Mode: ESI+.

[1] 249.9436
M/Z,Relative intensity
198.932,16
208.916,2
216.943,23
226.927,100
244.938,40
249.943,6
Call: Reads as inorganic or metal-containing ion. (p = 0.80). It comes off at 39 s.

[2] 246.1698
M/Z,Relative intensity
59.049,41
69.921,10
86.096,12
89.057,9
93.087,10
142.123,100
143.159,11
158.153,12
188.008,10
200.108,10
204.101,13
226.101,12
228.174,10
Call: Best ion formula, uncertain: C12H24NO4+. (p = 0.88). It comes off at 359 s.
Fragment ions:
- 158.153 = C9H20NO+ (C3H4O3 lost)
- 142.123 = C8H16NO+
- 86.096 = C5H12N+
- 59.049 = C3H7O+

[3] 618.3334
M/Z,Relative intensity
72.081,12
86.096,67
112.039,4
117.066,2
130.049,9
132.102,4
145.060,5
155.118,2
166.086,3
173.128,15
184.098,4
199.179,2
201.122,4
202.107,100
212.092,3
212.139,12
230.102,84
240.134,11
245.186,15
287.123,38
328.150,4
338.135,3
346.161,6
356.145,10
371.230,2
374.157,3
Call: Ranked ion formulas (unconfirmed): C27H48N5O11+ (97% of fragment height). The first would be C27H47N5O11 as [M+H]+. Assuming C27H48N5O11+: assigned ions: 356.145 C15H22N3O7+, 346.161 C14H24N3O7+, 287.123 C12H19N2O6+, 245.186 C12H25N2O3+, 240.134 C11H18N3O3+, 230.102 C10H16NO5+, 212.139 C10H18N3O2+, 202.107 C9H16NO4+, 201.122 C9H17N2O3+, 173.128 C8H17N2O2+, 145.060 C5H9N2O3+, 132.102 C6H14NO2+, 130.049 C5H8NO3+, 86.096 C5H12N+, 72.081 C4H10N+. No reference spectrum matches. It comes off at 578 s.

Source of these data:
Source given for the study: environmental samples
Mass spectrometer: Q Exactive
Preparation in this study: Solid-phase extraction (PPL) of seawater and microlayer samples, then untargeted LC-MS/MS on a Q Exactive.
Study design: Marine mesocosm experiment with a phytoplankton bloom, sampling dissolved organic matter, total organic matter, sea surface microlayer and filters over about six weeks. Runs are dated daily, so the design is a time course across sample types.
This injection: setting: seaspray mesocosm; material: filter; extract: solid-phase extraction (PPL)
Data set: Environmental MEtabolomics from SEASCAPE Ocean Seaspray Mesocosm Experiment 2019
